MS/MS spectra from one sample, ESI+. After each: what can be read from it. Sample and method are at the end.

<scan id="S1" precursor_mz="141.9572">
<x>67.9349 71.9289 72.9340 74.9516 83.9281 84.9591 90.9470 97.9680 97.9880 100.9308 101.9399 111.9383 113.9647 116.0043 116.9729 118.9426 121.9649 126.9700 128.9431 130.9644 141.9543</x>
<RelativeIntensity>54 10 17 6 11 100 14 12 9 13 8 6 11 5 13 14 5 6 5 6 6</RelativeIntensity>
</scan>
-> Reads as inorganic or metal-containing ion. Retention 12.3 min.

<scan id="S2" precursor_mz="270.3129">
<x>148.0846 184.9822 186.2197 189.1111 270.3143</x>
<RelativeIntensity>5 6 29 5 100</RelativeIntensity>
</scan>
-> The ion is C18H40N+. A better scan would help confirm this. Retention 11.6 min.

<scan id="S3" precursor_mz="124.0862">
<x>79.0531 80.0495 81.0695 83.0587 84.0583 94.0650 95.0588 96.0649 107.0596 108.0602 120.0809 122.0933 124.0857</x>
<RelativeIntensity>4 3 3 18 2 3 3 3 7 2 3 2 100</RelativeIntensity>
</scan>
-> The ion is C6H10N3+. Possibly formed in the source. Retention 12.1 min.

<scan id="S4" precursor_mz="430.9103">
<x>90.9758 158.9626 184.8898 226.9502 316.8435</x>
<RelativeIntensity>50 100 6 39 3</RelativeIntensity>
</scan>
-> Reads as inorganic or metal-containing ion. Retention 12.2 min.

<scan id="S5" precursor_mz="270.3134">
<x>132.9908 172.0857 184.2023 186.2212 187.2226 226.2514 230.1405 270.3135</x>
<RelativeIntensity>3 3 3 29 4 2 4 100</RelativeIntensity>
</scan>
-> The ion is C18H40N+. A better scan would help confirm this. Retention 12.0 min.
Peak assignments: m/z 270.3135 precursor | m/z 226.2514 C15H32N+ (loss of C3H8) | m/z 186.2212 C12H28N+ (loss of C6H12)

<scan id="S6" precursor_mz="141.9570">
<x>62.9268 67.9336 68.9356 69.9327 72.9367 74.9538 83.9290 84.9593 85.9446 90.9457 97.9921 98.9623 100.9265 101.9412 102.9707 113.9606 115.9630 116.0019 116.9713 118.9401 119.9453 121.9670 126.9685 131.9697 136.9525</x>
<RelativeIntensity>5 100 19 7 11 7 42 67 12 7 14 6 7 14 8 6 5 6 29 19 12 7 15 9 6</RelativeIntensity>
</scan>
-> Reads as inorganic or metal-containing ion. Retention 12.2 min.

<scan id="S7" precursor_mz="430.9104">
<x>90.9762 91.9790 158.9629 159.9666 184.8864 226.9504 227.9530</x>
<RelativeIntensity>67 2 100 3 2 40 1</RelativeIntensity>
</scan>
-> Reads as inorganic or metal-containing ion. Retention 12.1 min.

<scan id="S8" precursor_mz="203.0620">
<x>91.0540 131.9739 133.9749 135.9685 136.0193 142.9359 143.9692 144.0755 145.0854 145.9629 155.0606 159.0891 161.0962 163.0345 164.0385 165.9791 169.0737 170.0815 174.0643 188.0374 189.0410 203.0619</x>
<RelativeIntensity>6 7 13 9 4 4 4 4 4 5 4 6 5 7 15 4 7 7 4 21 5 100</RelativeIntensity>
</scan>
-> Tentative composition C11H11N2S+. A better scan would help confirm this. Retention 12.1 min.

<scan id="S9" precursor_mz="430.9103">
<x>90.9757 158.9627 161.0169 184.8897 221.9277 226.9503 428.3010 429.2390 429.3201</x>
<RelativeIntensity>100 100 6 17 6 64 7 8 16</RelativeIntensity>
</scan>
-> Reads as salt cluster ion (C6H6O12Na7+). Retention 12.1 min.

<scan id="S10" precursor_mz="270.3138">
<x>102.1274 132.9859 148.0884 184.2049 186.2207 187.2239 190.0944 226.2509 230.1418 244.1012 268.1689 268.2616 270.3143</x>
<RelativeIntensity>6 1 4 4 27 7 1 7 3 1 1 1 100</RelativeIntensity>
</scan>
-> Tentative composition C18H40N+. Retention 12.1 min.
Peak assignments: m/z 270.3143 precursor | m/z 226.2509 C15H32N+ (loss of C3H8) | m/z 186.2207 C12H28N+ (loss of C6H12) | m/z 184.2049 C12H26N+ (loss of C6H14) | m/z 102.1274 C6H16N+

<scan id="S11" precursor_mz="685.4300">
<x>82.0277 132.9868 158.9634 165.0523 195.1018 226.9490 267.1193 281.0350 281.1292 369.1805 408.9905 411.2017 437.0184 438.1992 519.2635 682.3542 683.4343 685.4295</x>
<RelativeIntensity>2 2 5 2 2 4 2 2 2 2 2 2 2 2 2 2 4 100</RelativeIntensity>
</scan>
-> Tentative composition C42H63NaO4P+. This ion alone may not settle the call. Retention 11.9 min.

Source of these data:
Instrument: maXis
Method: C18 RP-UHPLC, Bruker maXis Impact
Run type: blank
Project: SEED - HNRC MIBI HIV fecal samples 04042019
